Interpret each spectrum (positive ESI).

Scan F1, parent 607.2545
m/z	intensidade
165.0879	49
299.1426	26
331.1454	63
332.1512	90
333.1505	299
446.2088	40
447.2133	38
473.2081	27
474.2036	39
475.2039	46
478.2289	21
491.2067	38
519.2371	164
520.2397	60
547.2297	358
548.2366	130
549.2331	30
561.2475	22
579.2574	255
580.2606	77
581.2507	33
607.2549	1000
Best ion formula, uncertain: C35H35N4O6+. Confidence 0.52. Elutes at 11.2 min.
Annotated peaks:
  607.2549 = C35H35N4O6+ precursor
  579.2574 = C34H35N4O5+ loss of CO
  561.2475 = C34H33N4O4+ loss of CH2O2
  548.2366 = C33H32N4O4+•
  547.2297 = C33H31N4O4+ loss of C2H4O2
  519.2371 = C32H31N4O3+ loss of C3H4O3
  491.2067 = C30H27N4O3+ loss of C5H8O3
  475.2039 = C34H25N3+•
  474.2036 = C32H28NO3+ loss of C3H7N3O3
  473.2081 = C33H29O3+ loss of C2H6N4O3
  446.2088 = C31H28NO2+ loss of C4H7N3O4
  333.1505 = C25H19N+•
  332.1512 = C21H20N2O2+•
  331.1454 = C26H19+
  299.1426 = C22H19O+

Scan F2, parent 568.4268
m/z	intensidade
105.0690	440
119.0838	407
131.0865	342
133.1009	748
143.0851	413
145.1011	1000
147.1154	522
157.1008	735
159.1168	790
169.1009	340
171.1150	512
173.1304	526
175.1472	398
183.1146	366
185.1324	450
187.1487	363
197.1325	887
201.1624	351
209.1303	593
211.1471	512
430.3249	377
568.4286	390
Fragments with one fitting formula: 169.1009 C13H13+, 159.1168 C12H15+, 157.1008 C12H13+, 147.1154 C11H15+, 145.1011 C11H13+, 143.0851 C11H11+, 133.1009 C10H13+, 105.0690 C8H9+. Formula: undetermined. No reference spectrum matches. Elutes at 13.4 min.

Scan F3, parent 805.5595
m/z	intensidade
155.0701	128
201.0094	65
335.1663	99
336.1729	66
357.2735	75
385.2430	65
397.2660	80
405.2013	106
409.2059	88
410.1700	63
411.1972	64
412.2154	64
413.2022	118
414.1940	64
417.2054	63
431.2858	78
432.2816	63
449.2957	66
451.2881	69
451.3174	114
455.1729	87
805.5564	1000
Best ion formula, uncertain: C48H78NaO8+. Another ion of the same compound would help confirm this. Elutes at 11.0 min.

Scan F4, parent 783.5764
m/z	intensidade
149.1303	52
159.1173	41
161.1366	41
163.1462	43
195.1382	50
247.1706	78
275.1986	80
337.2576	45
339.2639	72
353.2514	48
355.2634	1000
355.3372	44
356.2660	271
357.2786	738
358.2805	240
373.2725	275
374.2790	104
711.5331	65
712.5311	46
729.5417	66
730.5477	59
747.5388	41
Best ion formula, uncertain: C48H79O8+. A better scan would help confirm this. Elutes at 10.9 min.

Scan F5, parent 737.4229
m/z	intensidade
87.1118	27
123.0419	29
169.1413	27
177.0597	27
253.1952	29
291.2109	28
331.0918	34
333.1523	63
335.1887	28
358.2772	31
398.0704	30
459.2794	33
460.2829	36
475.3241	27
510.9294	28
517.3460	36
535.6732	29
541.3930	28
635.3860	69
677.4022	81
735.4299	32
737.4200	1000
Best ion formula, uncertain: C41H62NaO10+. Elutes at 11.2 min.

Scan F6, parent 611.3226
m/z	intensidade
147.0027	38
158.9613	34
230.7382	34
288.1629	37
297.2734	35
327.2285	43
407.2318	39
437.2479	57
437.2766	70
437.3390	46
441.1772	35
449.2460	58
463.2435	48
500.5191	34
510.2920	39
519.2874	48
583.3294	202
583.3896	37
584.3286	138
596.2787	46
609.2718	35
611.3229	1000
Formula: undetermined. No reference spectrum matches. Elutes at 10.9 min.

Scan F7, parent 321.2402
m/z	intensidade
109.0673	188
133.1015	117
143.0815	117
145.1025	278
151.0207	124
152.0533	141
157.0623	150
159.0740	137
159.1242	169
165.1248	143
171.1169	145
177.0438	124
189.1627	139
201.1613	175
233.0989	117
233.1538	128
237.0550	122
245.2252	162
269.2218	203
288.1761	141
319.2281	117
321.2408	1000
Best ion formula, uncertain: C20H33O3+. A better scan would help confirm this. Some main peaks are unassigned, so the spectrum may be mixed. Elutes at 10.6 min.

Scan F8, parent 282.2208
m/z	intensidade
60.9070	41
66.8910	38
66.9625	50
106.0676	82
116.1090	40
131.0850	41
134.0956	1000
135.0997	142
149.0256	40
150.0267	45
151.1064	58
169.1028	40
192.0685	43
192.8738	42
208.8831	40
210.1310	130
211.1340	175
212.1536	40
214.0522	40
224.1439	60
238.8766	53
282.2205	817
[M+H]+ of C20H27N; a weak lead is DBDPA, CC(C)(C)c1ccc(Nc2ccc(C(C)(C)C)cc2)cc1 or something close to it. Likely class: Benzene and substituted derivatives. Confidence 0.56. Elutes at 12.2 min.
Annotated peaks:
  282.2205 = C20H28N+ precursor
  211.1340 = C15H17N+•
  134.0956 = C9H12N+ loss of C11H16
  131.0850 = C10H11+ loss of C10H17N
Chance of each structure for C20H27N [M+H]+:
  DBDPA, CC(C)(C)c1ccc(Nc2ccc(C(C)(C)C)cc2)cc1 (0.24)
  other (0.76)

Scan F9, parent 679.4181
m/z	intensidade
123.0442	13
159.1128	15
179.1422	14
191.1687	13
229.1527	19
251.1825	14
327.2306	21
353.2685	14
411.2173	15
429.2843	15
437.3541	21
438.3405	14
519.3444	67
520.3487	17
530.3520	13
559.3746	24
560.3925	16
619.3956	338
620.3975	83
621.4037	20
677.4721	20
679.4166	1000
Best ion formula, uncertain: C39H60NaO8+. Confidence 0.73. Elutes at 11.3 min.
Annotated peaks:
  679.4166 = C39H60NaO8+ precursor
  429.2843 = C23H41O7+
  353.2685 = C21H37O4+
  327.2306 = C22H31O2+
  179.1422 = C12H19O+

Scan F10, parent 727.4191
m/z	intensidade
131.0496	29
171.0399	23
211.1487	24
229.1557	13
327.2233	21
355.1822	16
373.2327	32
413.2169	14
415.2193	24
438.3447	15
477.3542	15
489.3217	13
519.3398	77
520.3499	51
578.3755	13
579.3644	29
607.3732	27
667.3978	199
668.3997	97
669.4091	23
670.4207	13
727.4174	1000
The ion is C43H60NaO8+. A better scan would help confirm this. Confidence 0.90. Elutes at 11.8 min.
Annotated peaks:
  727.4174 = C43H60NaO8+ precursor
  667.3978 = C43H55O6+ loss of H5NaO2
  519.3398 = C32H48NaO4+
  413.2169 = C21H33O8+
  373.2327 = C21H34NaO4+
  229.1557 = C14H22NaO+
  171.0399 = C9H8NaO2+
Chance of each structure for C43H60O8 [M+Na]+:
  CC(=O)OC1CC2C(C)(C)C(OC(=O)C=Cc3ccccc3)CCC2(C)C2CCC34CC3(CCC4C3COC(C(C)(C)OC(C)=O)C(O)C3)C12C (in silico) (0.07)
  CC(=O)OC1CC(C2CCC34CC23CCC2C3(C)CCC(OC(=O)C=Cc5ccccc5)C(C)(C)C3CC(OC(C)=O)C24C)COC1C(C)(C)O (0.06)
  other (0.87)

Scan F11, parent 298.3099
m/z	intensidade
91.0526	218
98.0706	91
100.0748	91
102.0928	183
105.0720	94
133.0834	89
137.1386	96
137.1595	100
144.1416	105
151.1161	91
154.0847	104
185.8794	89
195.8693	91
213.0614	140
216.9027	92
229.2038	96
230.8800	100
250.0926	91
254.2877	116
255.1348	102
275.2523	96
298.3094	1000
Best ion formula, uncertain: C19H40NO+. Elutes at 12.9 min.

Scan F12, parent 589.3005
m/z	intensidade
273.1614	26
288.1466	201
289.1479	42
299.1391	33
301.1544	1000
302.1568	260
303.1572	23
[M+H]+ of C33H40N4O6; a weak lead is CCC1=C(C)C(=O)NC1=Cc1[nH]c(Cc2[nH]c(CC3=NC(=O)C(C)=C3CC)c(CCC(=O)O)c2C)c(C)c1CCC(=O)O or something close to it. Likely class: Tetrapyrroles and derivatives. Confidence 0.51. Elutes at 13.3 min.
Annotated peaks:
  301.1544 = C17H21N2O3+
  288.1466 = C16H20N2O3+•
Chance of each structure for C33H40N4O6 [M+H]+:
  CCC1=C(C)C(=Cc2[nH]c(Cc3[nH]c(C=C4NC(=O)C(CC)=C4C)c(C)c3CCC(=O)O)c(CCC(=O)O)c2C)NC1=O (0.25)
  CCC1=C(C)C(=Cc2[nH]c(Cc3[nH]c(C=C4NC(=O)C(C)=C4CC)c(C)c3CCC(=O)O)c(CCC(=O)O)c2C)NC1=O (0.20)
  CCC1=C(C)C(=O)N=C1Cc1[nH]c(Cc2[nH]c(CC3=NC(=O)C(C)=C3CC)c(C)c2CCC(=O)O)c(CCC(=O)O)c1C (0.06)
  CCC1=C(C)C(=O)NC1=Cc1[nH]c(Cc2[nH]c(CC3=NC(=O)C(C)=C3CC)c(CCC(=O)O)c2C)c(C)c1CCC(=O)O (0.04)
  other (0.45)

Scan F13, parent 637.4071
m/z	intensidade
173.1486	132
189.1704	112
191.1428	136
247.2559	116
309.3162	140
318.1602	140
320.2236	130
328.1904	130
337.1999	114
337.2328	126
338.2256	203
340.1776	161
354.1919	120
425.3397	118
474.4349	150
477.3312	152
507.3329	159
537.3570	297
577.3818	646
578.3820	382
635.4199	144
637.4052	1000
Best ion formula, uncertain: C37H58NaO7+. Elutes at 11.0 min.

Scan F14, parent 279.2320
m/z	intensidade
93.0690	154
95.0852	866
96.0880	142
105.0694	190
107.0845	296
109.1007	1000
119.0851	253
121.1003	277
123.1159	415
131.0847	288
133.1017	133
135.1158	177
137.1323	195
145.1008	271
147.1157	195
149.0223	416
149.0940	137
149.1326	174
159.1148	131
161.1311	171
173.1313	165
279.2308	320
Likely the lipid FA 18:3 (C18H30O2, [M+H]+). Confidence 0.77. Elutes at 11.1 min.
Annotated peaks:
  279.2308 = C18H31O2+ precursor
  161.1311 = C12H17+ loss of C6H14O2
  149.1326 = C11H17+ loss of C7H14O2
  147.1157 = C11H15+ loss of C7H16O2
  145.1008 = C11H13+ loss of C7H18O2
  137.1323 = C10H17+ loss of C8H14O2
  135.1158 = C10H15+ loss of C8H16O2
  131.0847 = C10H11+ loss of C8H20O2
  123.1159 = C9H15+ loss of C9H16O2
  121.1003 = C9H13+ loss of C9H18O2
  119.0851 = C9H11+ loss of C9H20O2
  109.1007 = C8H13+ loss of C10H18O2
  107.0845 = C8H11+ loss of C10H20O2
  105.0694 = C8H9+ loss of C10H22O2
  95.0852 = C7H11+ loss of C11H20O2
  93.0690 = C7H9+ loss of C11H22O2

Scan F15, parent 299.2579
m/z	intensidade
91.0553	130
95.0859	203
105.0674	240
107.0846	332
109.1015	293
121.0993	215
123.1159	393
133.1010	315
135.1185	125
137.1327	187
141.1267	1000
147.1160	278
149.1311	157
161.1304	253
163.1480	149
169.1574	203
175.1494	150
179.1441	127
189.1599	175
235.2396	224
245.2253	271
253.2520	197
[M+H]+ of C18H34O3; best candidate, uncertain: 10-Oxooctadecanoic acid, CCCCCCCCC(=O)CCCCCCCCC(=O)O. Confidence 0.58. Elutes at 10.6 min.
Annotated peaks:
  253.2520 = C17H33O+ loss of CH2O2
  245.2253 = C18H29+ loss of 3 H2O
  169.1574 = C11H21O+ loss of C7H14O2
  163.1480 = C12H19+ loss of C6H16O3
  149.1311 = C11H17+ loss of C7H18O3
  147.1160 = C11H15+ loss of C7H20O3
  141.1267 = C9H17O+ loss of C9H18O2
  137.1327 = C10H17+ loss of C8H18O3
  133.1010 = C10H13+ loss of C8H22O3
  123.1159 = C9H15+ loss of C9H20O3
  109.1015 = C8H13+ loss of C10H22O3
  107.0846 = C8H11+ loss of C10H24O3
  95.0859 = C7H11+
Chance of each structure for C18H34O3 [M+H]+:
  10-Oxooctadecanoic acid, CCCCCCCCC(=O)CCCCCCCCC(=O)O (0.58)
  other (0.42)

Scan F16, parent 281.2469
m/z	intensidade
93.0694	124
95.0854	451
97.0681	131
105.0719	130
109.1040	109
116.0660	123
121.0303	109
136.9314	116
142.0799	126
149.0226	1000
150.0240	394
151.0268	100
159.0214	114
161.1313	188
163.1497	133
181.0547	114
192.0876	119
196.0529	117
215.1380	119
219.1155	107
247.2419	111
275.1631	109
Best ion formula, uncertain: C18H33O2+. Some main peaks are unassigned, so the spectrum may be mixed. Elutes at 10.6 min.

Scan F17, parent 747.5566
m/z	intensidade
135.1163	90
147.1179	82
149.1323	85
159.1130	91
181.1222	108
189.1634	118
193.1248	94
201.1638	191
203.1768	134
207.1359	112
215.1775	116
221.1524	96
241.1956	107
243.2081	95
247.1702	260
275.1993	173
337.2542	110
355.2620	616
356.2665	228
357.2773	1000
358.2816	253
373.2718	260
[M+H-2H2O]+ of C48H78O8; a weak lead is CC(CCC(=O)O)C1CCC2C3C(O)CC4CC(OC(=O)CCC(C)C5CCC6C7C(O)CC8CC(O)CCC8(C)C7CC(O)C56C)CCC4(C)C3CCC12C or something close to it. Likely class: Steroids and steroid derivatives. Confidence 0.50. Elutes at 11.0 min.
Annotated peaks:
  373.2718 = C24H37O3+
  357.2773 = C24H37O2+
  355.2620 = C24H35O2+
  275.1993 = C18H27O2+
  221.1524 = C14H21O2+
  215.1775 = C16H23+
  201.1638 = C15H21+
  189.1634 = C14H21+
  181.1222 = C11H17O2+
  149.1323 = C11H17+
  135.1163 = C10H15+

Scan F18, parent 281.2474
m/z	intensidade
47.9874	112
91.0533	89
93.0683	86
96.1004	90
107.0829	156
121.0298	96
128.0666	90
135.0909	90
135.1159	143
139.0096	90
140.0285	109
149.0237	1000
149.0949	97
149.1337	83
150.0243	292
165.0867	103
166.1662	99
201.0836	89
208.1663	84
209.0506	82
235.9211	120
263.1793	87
Best ion formula, uncertain: C18H33O2+. Some main peaks are unassigned, so the spectrum may be mixed. Elutes at 10.6 min.

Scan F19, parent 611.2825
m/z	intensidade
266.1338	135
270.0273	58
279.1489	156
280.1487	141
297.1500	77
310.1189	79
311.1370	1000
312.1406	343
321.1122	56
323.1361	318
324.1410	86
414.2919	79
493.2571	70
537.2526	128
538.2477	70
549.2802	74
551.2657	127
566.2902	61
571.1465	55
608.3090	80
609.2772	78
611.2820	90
Best ion formula, uncertain: C33H40N4NaO6+. A better scan would help confirm this. Confidence 0.75. Elutes at 13.3 min.
Annotated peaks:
  611.2820 = C33H40N4NaO6+ precursor
  549.2802 = C32H38N4NaO3+ loss of CH2O3
  311.1370 = C18H19N2O3+
  310.1189 = C20H17NNaO+
  280.1487 = C10H22N3O6+
  279.1489 = C18H19N2O+

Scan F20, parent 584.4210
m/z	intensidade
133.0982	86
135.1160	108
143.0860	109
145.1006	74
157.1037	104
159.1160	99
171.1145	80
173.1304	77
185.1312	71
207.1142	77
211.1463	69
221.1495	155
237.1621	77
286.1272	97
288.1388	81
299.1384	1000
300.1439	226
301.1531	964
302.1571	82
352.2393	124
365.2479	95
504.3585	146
Fragments with one fitting formula: 159.1160 C12H15+, 145.1006 C11H13+, 135.1160 C10H15+. Formula: undetermined. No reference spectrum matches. Elutes at 13.1 min.

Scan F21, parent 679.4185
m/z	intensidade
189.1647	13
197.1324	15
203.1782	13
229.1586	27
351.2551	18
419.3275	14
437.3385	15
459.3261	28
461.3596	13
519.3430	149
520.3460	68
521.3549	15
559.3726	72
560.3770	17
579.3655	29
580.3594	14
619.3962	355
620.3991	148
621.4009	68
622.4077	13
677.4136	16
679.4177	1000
Best ion formula, uncertain: C39H60NaO8+. Confidence 0.73. Elutes at 11.9 min.
Annotated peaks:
  559.3726 = C35H52NaO4+ loss of C4H8O4
  459.3261 = C23H48NaO7+
  229.1586 = C16H21O+
  197.1324 = C15H17+

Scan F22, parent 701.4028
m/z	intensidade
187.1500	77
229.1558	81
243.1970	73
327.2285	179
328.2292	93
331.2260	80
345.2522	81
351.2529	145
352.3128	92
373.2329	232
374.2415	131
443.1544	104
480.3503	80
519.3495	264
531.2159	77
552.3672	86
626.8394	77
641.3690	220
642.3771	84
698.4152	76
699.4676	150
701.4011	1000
Best ion formula, uncertain: C41H58NaO8+. A better scan would help confirm this. Elutes at 11.6 min.

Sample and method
The study covers: Homo sapiens, Rattus norvegicus
MS platform: maXis
Preparation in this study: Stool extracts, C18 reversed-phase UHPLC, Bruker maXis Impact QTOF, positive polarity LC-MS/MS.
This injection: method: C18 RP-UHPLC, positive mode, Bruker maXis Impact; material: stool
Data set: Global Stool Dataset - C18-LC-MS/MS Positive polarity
